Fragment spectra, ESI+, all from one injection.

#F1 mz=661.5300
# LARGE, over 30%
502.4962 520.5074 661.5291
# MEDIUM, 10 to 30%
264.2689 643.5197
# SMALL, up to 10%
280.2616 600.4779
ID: Likely the lipid PE-Cer 34:1;O2 (C36H73N2O6P, [M+H]+). Confidence 0.73. Retention 354 s.
Fragment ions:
- m/z 661.5291 C36H74N2O6P+ precursor
- m/z 643.5197 C36H72N2O5P+ (loss of H2O)
- m/z 600.4779 C34H67NO5P+ (loss of C2H7NO)
- m/z 520.5074 C34H66NO2+
- m/z 502.4962 C34H64NO+
- m/z 264.2689 C18H34N+

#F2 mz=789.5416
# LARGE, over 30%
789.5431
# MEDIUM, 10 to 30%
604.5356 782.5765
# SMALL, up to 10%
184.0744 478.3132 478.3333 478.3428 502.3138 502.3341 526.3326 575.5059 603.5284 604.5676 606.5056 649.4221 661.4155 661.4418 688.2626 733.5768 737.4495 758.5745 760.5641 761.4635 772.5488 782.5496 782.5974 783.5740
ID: Tentative composition C46H78O8P+. This ion alone may not settle the call. Retention 368 s.

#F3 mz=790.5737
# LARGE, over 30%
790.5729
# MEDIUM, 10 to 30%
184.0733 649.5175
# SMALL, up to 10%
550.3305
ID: Likely the lipid PC O-38:7 (C46H80NO7P, [M+H]+). Confidence 0.86. Retention 380 s.
Fragment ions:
- m/z 790.5729 C46H81NO7P+ precursor
- m/z 550.3305 C30H49NO6P+
- m/z 184.0733 C5H15NO4P+

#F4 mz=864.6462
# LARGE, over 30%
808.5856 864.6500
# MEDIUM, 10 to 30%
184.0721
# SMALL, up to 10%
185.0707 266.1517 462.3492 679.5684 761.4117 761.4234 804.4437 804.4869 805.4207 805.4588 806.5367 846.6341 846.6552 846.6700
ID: Likely the lipid PC 42:5 (C50H90NO8P, [M+H]+). Confidence 0.75. Retention 383 s.
Fragment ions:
- m/z 864.6500 C50H91NO8P+ precursor
- m/z 846.6341 C50H89NO7P+ (loss of H2O)
- m/z 808.5856 C46H83NO8P+ (loss of C4H8)
- m/z 184.0721 C9H12O4+•

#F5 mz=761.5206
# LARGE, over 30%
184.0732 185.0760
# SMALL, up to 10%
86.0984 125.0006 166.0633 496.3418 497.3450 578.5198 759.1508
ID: Likely the lipid SM 38:8;O3 (C43H73N2O7P, [M+H]+). Confidence 0.75. Retention 394 s.
Fragment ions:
- m/z 184.0732 C5H15NO4P+
- m/z 125.0006 C2H6O4P+

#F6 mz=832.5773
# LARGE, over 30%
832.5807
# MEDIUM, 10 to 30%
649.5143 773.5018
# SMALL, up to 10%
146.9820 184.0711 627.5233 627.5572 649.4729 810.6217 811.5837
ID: Tentative composition C46H84NNaO8P+. Likely class: Glycerophospholipids. Confidence 0.80. Retention 405 s.
Fragment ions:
- m/z 832.5807 C46H84NNaO8P+ precursor
- m/z 146.9820 C2H5NaO4P+

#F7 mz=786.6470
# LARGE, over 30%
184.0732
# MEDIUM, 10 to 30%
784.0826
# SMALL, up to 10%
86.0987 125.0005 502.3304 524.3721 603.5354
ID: Tentative composition C44H89N3O6P+. This ion alone may not settle the call. Confidence 0.77. Retention 410 s.
Fragment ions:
- m/z 125.0005 C2H6O4P+

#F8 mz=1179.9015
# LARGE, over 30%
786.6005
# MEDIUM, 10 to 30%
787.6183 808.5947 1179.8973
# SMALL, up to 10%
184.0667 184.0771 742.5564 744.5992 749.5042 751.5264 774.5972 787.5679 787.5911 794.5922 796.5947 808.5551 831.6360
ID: Tentative composition C70H124NaO12+. Retention 411 s.
Fragment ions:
- m/z 1179.8973 C70H124NaO12+ precursor
- m/z 787.6183 C50H84NaO5+

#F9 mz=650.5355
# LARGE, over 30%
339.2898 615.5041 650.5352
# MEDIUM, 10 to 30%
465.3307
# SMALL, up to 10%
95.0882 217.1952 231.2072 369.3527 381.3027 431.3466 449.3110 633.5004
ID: Tentative composition C39H72NO6+. This ion alone may not settle the call. Retention 414 s.

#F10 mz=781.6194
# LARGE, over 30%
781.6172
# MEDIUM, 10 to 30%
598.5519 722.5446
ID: C43H87N2NaO6P+; most likely C43H87N2O6P as [M+Na]+. No structure assigned. Likely class: Sphingolipids. Confidence 0.90. Retention 425 s.
Fragment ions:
- m/z 781.6172 C43H87N2NaO6P+ precursor
- m/z 722.5446 C40H78NNaO6P+ (loss of C3H9N)

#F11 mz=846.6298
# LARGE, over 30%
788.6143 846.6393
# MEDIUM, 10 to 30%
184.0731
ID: C50H89NO7P+; most likely C50H88NO7P as [M+H]+. No structure assigned. Confidence 0.75. Retention 426 s.
Fragment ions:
- m/z 846.6393 C50H89NO7P+ precursor
- m/z 788.6143 C48H85O6P+•
- m/z 184.0731 C5H15NO4P+

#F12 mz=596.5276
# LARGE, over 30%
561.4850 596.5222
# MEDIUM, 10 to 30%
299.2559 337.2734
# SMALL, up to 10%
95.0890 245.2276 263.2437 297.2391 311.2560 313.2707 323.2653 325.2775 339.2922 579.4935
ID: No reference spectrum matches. Formula candidates: C36H70NO5+ 0.14. Retention 437 s.

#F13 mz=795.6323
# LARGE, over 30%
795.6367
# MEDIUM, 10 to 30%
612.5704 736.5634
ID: C44H89N2NaO6P+; most likely C44H89N2O6P as [M+Na]+. No structure assigned. Likely class: Sphingolipids. Confidence 0.95. Retention 442 s.
Fragment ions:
- m/z 795.6367 C44H89N2NaO6P+ precursor
- m/z 736.5634 C41H80NNaO6P+ (loss of C3H9N)

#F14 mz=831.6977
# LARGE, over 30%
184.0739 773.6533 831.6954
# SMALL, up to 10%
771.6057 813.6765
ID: Tentative composition C47H96N2O7P+. A better scan would help confirm this. Confidence 0.70. Retention 444 s.
Fragment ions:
- m/z 831.6954 C47H96N2O7P+ precursor
- m/z 773.6533 C44H90N2O6P+ (loss of C3H6O)
- m/z 184.0739 C5H15NO4P+

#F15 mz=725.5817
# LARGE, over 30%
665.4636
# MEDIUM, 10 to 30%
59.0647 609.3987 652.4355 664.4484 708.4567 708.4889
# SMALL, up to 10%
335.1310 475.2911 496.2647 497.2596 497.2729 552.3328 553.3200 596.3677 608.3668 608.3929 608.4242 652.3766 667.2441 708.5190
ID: The ion is C45H77N2O5+. This ion alone may not settle the call. Much of the strong signal is not assigned to this ion. Retention 451 s.

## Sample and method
Run type: pooled QC
Method: positive ion mode
Dataset: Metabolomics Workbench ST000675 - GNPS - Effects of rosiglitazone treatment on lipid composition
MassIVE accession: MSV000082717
